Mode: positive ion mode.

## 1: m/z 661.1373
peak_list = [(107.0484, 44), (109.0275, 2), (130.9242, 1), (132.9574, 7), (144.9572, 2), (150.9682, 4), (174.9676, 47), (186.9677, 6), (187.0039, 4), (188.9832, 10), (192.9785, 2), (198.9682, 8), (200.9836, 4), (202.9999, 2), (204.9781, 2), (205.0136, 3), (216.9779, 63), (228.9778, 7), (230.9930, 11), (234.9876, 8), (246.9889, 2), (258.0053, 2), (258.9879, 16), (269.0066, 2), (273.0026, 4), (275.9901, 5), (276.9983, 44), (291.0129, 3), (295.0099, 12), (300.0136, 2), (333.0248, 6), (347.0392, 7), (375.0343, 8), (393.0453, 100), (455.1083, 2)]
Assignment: Small ions: 107.0484 C7H7O+. Candidate ion formulas, none certain: C25H36NaO15P2+ (score 0.09, explains 100%). It comes off at 2.1 min.

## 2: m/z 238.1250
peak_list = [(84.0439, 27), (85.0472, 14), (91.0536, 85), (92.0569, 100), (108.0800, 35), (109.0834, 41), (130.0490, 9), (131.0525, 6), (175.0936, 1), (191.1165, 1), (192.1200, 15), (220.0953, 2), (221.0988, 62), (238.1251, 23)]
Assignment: C12H17N2O3+; most likely C12H16N2O3 as [M+H]+. No structure assigned. The selected precursor is its M+1 isotope peak. (p = 0.93). It comes off at 1.0 min.

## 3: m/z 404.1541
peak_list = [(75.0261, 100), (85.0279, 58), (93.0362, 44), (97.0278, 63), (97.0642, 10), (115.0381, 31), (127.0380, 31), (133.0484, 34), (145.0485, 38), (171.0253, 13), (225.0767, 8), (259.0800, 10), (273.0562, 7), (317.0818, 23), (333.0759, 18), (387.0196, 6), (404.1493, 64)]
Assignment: Small ions: 145.0485 C6H9O4+, 127.0380 C6H7O3+, 115.0381 C5H7O3+, 97.0642 C6H9O+, 97.0278 C5H5O2+, 85.0279 C4H5O2+. It comes off at 0.6 min.

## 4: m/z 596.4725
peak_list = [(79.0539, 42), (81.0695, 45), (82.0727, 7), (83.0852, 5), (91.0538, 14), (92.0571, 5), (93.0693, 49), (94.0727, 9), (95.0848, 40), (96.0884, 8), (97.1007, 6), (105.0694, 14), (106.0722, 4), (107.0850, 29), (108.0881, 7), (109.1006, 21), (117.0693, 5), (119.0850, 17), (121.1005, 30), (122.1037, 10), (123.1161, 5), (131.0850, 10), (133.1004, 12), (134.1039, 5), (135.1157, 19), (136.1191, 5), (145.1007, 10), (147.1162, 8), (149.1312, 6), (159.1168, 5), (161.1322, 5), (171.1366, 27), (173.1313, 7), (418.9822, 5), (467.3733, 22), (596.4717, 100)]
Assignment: Small ions: 173.1313 C13H17+, 171.1366 C10H19O2+, 149.1312 C11H17+, 147.1162 C11H15+, 145.1007 C11H13+, 135.1157 C10H15+, 133.1004 C10H13+, 131.0850 C10H11+, 123.1161 C9H15+, 121.1005 C9H13+, 119.0850 C9H11+, 117.0693 C9H9+, 109.1006 C8H13+, 107.0850 C8H11+, 105.0694 C8H9+, 97.1007 C7H13+, 95.0848 C7H11+, 93.0693 C7H9+, 91.0538 C7H7+, 83.0852 C6H11+, 81.0695 C6H9+, 79.0539 C6H7+. It comes off at 5.4 min.

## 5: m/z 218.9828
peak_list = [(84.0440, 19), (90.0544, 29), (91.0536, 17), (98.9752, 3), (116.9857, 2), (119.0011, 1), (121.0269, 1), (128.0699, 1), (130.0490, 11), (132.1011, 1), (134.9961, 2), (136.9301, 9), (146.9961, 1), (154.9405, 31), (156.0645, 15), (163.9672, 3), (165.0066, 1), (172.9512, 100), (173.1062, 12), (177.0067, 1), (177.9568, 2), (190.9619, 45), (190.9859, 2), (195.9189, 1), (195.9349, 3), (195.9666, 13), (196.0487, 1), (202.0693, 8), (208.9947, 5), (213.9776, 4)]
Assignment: Reads as inorganic or metal-containing ion. (p = 0.80). It comes off at 0.7 min.

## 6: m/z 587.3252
peak_list = [(81.0694, 8, "C6H9+"), (83.0850, 3), (85.1008, 2), (93.0696, 3), (95.0847, 10, "C7H11+"), (105.0691, 3), (109.1004, 18, "C8H13+"), (119.0843, 3), (120.9650, 12), (173.1166, 4, "C9H17O3+"), (175.1103, 2), (233.0820, 2), (251.1229, 2), (331.0885, 5, "C12H21NaO7P+"), (407.3260, 3), (415.2204, 5), (467.3692, 8, "C26H52NaO5+ loss of C2HO4P"), (489.3517, 100, "C28H50NaO5+ loss of H3PO4"), (566.3899, 3), (587.3242, 42, "precursor")]
Assignment: A weak lead: PA 25:1;O, C28H53O9P, [M+Na]+. (p = 0.69). It comes off at 5.4 min.

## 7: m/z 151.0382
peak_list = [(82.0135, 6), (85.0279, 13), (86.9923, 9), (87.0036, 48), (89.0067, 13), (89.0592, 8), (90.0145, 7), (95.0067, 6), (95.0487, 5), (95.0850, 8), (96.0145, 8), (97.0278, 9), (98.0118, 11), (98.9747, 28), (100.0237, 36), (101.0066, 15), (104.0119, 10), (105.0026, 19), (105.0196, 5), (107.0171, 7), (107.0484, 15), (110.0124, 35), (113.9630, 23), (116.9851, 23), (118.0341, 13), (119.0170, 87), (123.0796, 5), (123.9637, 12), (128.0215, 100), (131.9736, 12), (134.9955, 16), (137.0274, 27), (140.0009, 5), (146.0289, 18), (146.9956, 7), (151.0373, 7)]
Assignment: Mass differences fit CO2 to 107.0484. Small ions: 107.0484 C7H7O+, 97.0278 C5H5O2+, 95.0487 C6H7O+, 89.0592 C4H9O2+, 85.0279 C4H5O2+. It comes off at 0.5 min.

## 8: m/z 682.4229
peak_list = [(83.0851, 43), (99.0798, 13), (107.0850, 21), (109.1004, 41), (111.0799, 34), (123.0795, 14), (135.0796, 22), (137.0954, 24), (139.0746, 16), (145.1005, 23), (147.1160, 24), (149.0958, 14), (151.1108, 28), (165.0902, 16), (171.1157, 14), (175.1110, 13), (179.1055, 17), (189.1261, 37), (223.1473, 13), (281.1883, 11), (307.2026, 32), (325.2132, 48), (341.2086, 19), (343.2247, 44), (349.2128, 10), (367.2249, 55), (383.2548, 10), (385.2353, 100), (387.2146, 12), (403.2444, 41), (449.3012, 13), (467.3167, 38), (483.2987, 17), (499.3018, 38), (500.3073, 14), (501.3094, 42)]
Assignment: Small ions: 171.1157 C13H15+, 165.0902 C10H13O2+, 151.1108 C10H15O+, 147.1160 C11H15+, 145.1005 C11H13+, 139.0746 C8H11O2+, 137.0954 C9H13O+, 135.0796 C9H11O+, 123.0795 C8H11O+, 111.0799 C7H11O+, 109.1004 C8H13+, 107.0850 C8H11+, 99.0798 C6H11O+, 83.0851 C6H11+. It comes off at 3.4 min.

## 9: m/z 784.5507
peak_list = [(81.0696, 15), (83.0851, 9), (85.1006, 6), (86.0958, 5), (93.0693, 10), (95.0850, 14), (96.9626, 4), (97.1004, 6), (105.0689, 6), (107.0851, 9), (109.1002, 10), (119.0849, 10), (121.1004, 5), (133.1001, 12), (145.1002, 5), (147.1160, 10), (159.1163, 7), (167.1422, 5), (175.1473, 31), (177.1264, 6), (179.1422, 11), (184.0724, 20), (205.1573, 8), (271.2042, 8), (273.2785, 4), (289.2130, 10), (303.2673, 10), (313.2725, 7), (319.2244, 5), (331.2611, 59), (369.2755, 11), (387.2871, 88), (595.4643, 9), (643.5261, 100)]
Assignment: Small ions: 159.1163 C12H15+, 147.1160 C11H15+, 145.1002 C11H13+, 133.1001 C10H13+, 119.0849 C9H11+, 109.1002 C8H13+, 107.0851 C8H11+, 105.0689 C8H9+, 97.1004 C7H13+, 95.0850 C7H11+, 93.0693 C7H9+, 85.1006 C6H13+, 83.0851 C6H11+, 81.0696 C6H9+. It comes off at 5.4 min.

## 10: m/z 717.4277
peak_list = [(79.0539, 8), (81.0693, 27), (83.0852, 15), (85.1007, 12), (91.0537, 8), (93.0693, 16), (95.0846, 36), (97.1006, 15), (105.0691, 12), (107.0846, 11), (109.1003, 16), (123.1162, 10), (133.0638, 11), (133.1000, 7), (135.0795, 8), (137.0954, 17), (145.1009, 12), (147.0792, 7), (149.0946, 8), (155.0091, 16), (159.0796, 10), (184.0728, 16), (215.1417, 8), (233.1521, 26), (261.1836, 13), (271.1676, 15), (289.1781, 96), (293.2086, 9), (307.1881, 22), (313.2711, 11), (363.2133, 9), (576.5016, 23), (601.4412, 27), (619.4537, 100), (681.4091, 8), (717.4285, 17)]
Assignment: Small ions: 145.1009 C11H13+, 137.0954 C9H13O+, 135.0795 C9H11O+, 133.1000 C10H13+, 123.1162 C9H15+, 109.1003 C8H13+, 107.0846 C8H11+, 105.0691 C8H9+, 97.1006 C7H13+, 95.0846 C7H11+, 93.0693 C7H9+, 91.0537 C7H7+, 85.1007 C6H13+, 83.0852 C6H11+, 81.0693 C6H9+, 79.0539 C6H7+. It comes off at 5.4 min.

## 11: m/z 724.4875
peak_list = [(76.0281, 2), (79.0538, 18, "C6H7+"), (80.9835, 2), (81.0693, 18, "C6H9+"), (83.0852, 3), (91.0537, 8, "C7H7+"), (93.0693, 27, "C7H9+"), (95.0849, 18, "C7H11+"), (105.0692, 8, "C8H9+"), (107.0847, 19, "C8H11+"), (109.1004, 6, "C8H13+"), (112.9990, 3), (119.0845, 7, "C9H11+"), (121.1002, 20, "C9H13+"), (123.1154, 3), (131.0845, 7, "C10H11+"), (133.1003, 7, "C10H13+"), (135.1158, 10, "C10H15+"), (145.1003, 6, "C11H13+"), (147.1156, 6, "C11H15+"), (149.1316, 4, "C11H17+"), (161.1320, 3), (163.1473, 3), (169.0247, 5, "C4H10O5P+"), (175.1471, 3), (187.1481, 3), (261.2195, 7, "C18H29O+"), (317.2453, 5, "C21H33O2+"), (335.2546, 8, "C21H35O3+"), (517.9171, 3), (595.4678, 100)]
Assignment: Best ion formula, uncertain: C40H71NO8P+. (p = 0.86). It comes off at 4.9 min.

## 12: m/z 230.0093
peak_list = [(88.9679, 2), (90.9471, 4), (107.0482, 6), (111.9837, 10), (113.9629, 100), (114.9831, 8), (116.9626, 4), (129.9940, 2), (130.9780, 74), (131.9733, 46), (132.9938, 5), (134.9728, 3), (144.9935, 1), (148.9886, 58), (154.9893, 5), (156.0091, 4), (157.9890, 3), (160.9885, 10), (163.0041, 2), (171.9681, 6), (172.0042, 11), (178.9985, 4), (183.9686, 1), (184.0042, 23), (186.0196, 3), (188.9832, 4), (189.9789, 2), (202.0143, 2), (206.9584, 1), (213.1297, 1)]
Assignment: Mass differences fit CH2O2 to 184.0042. Small ions: 107.0482 C7H7O+. It comes off at 1.4 min.

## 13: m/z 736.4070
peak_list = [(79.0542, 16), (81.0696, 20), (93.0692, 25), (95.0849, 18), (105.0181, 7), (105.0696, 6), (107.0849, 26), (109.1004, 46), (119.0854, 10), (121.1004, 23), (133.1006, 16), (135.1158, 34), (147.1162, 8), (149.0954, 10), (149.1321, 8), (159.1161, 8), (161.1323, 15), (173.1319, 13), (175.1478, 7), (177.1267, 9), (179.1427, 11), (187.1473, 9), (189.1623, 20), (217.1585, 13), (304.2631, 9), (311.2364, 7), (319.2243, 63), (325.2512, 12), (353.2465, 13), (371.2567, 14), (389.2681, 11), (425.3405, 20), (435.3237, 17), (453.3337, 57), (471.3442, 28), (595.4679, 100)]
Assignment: Small ions: 173.1319 C13H17+, 159.1161 C12H15+, 149.1321 C11H17+, 149.0954 C10H13O+, 147.1162 C11H15+, 135.1158 C10H15+, 133.1006 C10H13+, 121.1004 C9H13+, 119.0854 C9H11+, 109.1004 C8H13+, 107.0849 C8H11+, 105.0696 C8H9+, 105.0181 C3H5O4+, 95.0849 C7H11+, 93.0692 C7H9+, 81.0696 C6H9+, 79.0542 C6H7+. It comes off at 4.2 min.

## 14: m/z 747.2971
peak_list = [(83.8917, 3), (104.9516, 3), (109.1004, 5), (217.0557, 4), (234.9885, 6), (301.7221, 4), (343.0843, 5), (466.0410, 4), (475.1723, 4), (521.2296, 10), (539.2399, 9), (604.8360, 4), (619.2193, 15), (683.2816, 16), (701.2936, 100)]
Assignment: Mass differences fit CH2O2 to 701.2936, CH2O2 + H2O to 683.2816. Candidate ion formulas, none certain: C42H43N4O9+ (score 0.34, explains 78%). It comes off at 4.1 min.

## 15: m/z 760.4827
peak_list = [(79.0538, 7, "C6H7+"), (81.0697, 15, "C6H9+"), (91.0535, 5, "C7H7+"), (93.0692, 11, "C7H9+"), (95.0847, 13, "C7H11+"), (97.1006, 5, "C7H13+"), (107.0848, 9, "C8H11+"), (109.0631, 3), (109.1005, 6, "C8H13+"), (119.0849, 3), (120.9652, 92), (121.1003, 8, "C9H13+"), (123.1161, 3), (133.1006, 4), (135.1155, 6, "C10H15+"), (147.1159, 5, "C11H15+"), (149.1314, 4, "C11H17+"), (162.8900, 3), (164.0072, 100, "C2H8NNaO4P+"), (184.0717, 8), (289.1757, 3), (292.9801, 3), (332.1533, 9), (337.7447, 3), (437.2033, 4), (439.2219, 4), (527.1636, 3), (552.3381, 3), (555.5651, 3), (597.4842, 18, "C39H65O4+ loss of C2H7NNaO4P"), (601.4442, 4), (619.4649, 64, "C39H64NaO4+ loss of C2H8NO4P"), (661.1507, 3), (662.4654, 7), (717.4448, 26), (760.4805, 33, "precursor")]
Assignment: Best ion formula, uncertain: C41H72NNaO8P+. Likely class: Glycerophospholipids. (p = 0.83). It comes off at 5.2 min.

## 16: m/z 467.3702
peak_list = [(81.0695, 19, "C6H9+"), (83.0853, 14, "C6H11+"), (85.1005, 19, "C6H13+"), (93.0695, 6, "C7H9+"), (95.0848, 37, "C7H11+"), (97.1004, 4, "C7H13+"), (109.1005, 100, "C8H13+"), (111.9907, 4), (119.0850, 9, "C9H11+"), (123.1161, 7, "C9H15+"), (137.0961, 5, "C9H13O+"), (155.1064, 6, "C9H15O2+"), (173.1157, 21, "C9H17O3+"), (239.2355, 12, "C16H31O+"), (467.3716, 81, "precursor")]
Assignment: Best ion formula, uncertain: C28H51O5+. (p = 0.73). It comes off at 5.3 min.

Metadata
Sample origin: Cucumis melo
MS platform: Q Exactive
Study design: Melon seeds were treated with Bacillus subtilis or purified extracellular matrix components (TasA, fengycin) and the metabolome of the resulting radicles was profiled by untargeted LC-MS/MS. The design compares treated radicles with water-treated controls.
Material: seed radicle
Treatment: TasA
Project: Bacterized roots 3 (missing samples)
Keywords: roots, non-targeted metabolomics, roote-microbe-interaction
